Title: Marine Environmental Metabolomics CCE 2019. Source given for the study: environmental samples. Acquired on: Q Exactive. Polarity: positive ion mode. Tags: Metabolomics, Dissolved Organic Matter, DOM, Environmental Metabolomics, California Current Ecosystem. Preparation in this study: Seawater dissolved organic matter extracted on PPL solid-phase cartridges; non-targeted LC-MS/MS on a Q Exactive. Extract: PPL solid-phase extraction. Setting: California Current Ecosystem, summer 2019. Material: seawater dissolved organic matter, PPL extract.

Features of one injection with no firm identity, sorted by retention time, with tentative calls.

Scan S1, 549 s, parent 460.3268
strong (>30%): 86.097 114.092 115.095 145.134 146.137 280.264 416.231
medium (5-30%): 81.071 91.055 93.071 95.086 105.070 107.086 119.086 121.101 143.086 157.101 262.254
Neutral losses: C6H12O6 to 280.264. By mass alone: 145.134 C7H17N2O+, 119.086 C9H11+, 114.092 C6H12NO+, 105.070 C8H9+, 93.071 C7H9+, 91.055 C7H7+, 86.097 C5H12N+, 81.071 C6H9+. Possible markers: 91.055 (benzyl or tropylium), 86.097 (leucine or isoleucine immonium).

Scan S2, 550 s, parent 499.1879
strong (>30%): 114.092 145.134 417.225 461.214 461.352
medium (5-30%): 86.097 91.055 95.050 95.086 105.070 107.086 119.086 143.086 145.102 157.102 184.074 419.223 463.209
Neutral losses: HPO3 to 419.223. By mass alone: 145.134 C7H17N2O+, 119.086 C9H11+, 114.092 C6H12NO+, 107.086 C8H11+, 105.070 C8H9+, 95.086 C7H11+, 95.050 C6H7O+, 91.055 C7H7+. Possible markers: 91.055 (benzyl or tropylium).

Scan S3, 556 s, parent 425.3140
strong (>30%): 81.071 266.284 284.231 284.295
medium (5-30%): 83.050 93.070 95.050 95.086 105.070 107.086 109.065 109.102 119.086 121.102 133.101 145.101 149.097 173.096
C20H46N2O5P+; most likely C20H45N2O5P as [M+H]+. No structure assigned.
Ranked candidates for C20H45N2O5P [M+H]+: CCCCCCCCCCCCCCCC(O)C(N)COP(=O)(O)OCCN (in silico) (10%); other (90%)

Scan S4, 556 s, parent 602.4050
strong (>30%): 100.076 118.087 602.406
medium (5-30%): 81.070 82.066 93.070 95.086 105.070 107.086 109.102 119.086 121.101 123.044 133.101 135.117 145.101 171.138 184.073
Fragment formulas: 171.138 C10H19O2+, 118.087 C5H12NO2+, 100.076 C5H10NO+. Tentative composition C35H56NO7+.

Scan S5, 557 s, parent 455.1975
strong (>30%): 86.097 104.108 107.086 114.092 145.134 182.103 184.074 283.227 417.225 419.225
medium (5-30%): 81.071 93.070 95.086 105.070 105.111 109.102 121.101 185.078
By mass alone: 145.134 C7H17N2O+, 114.092 C6H12NO+, 107.086 C8H11+, 104.108 C5H14NO+, 95.086 C7H11+, 93.070 C7H9+, 86.097 C5H12N+, 81.071 C6H9+. Possible markers: 104.108 (choline).

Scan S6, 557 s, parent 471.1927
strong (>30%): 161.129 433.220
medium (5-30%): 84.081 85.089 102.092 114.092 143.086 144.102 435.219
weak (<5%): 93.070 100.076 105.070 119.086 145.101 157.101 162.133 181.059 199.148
Neutral losses: HCl to 435.219. By mass alone: 161.129 C7H17N2O2+, 144.102 C7H14NO2+, 143.086 C11H11+, 114.092 C6H12NO+, 102.092 C5H12NO+, 84.081 C5H10N+. Possible markers: 84.081 (lysine or pipecolate immonium).

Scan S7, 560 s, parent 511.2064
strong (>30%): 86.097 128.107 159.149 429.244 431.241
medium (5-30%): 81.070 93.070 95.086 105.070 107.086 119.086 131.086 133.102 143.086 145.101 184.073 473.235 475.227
Neutral losses: HPO3 to 431.241. By mass alone: 159.149 C8H19N2O+, 143.086 C11H11+, 128.107 C7H14NO+, 119.086 C9H11+, 105.070 C8H9+, 95.086 C7H11+, 86.097 C5H12N+, 81.070 C6H9+.

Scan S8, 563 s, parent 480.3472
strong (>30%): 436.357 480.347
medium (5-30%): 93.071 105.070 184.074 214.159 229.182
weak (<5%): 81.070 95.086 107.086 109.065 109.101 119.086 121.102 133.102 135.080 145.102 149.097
By mass alone: 149.097 C10H13O+, 119.086 C9H11+, 109.101 C8H13+, 107.086 C8H11+, 105.070 C8H9+, 95.086 C7H11+, 93.071 C7H9+, 81.070 C6H9+.
